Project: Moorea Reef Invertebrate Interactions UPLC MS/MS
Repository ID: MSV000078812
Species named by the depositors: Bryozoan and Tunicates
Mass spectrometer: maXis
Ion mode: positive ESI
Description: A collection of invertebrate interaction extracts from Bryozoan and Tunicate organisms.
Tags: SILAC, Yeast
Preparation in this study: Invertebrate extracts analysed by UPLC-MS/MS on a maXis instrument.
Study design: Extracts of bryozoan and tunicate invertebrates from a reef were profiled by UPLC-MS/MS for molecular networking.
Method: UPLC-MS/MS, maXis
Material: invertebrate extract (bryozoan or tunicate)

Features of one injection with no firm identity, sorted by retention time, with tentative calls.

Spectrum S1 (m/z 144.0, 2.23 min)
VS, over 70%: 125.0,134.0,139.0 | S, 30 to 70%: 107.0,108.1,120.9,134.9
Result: Reads as inorganic or metal-containing ion. (p = 0.65)

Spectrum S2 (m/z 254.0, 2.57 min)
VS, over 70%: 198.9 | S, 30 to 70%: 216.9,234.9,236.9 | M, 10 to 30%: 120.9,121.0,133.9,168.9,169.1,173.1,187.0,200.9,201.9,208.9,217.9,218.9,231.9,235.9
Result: Reads as inorganic or metal-containing ion. (p = 0.65)

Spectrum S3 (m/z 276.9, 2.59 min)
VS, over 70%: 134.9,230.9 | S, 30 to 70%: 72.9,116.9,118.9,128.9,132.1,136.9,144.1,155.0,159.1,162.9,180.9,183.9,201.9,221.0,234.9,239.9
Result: Reads as inorganic or metal-containing ion. (p = 0.65)

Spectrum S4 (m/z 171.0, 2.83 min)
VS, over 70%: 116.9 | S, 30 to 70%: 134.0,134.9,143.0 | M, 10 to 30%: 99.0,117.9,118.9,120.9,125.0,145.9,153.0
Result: Reads as inorganic or metal-containing ion. (p = 0.65)

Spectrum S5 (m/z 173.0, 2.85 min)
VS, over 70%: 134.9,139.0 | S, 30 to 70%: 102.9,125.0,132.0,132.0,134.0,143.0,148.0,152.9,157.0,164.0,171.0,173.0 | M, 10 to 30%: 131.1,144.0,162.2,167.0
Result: Reads as inorganic or metal-containing ion. (p = 0.65)

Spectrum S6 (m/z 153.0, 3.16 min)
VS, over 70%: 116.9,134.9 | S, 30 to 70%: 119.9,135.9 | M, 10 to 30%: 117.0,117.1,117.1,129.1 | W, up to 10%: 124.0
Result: Reads as inorganic or metal-containing ion. (p = 0.65)

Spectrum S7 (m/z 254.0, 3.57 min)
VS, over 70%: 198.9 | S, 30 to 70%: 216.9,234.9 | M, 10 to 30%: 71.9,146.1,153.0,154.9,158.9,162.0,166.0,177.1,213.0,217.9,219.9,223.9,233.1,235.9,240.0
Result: Reads as inorganic or metal-containing ion. (p = 0.65)

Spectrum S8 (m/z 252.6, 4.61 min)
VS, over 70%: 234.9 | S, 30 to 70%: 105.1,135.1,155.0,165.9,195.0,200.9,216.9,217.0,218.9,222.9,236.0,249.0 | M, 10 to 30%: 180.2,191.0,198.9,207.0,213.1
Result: Reads as inorganic or metal-containing ion. (p = 0.65)
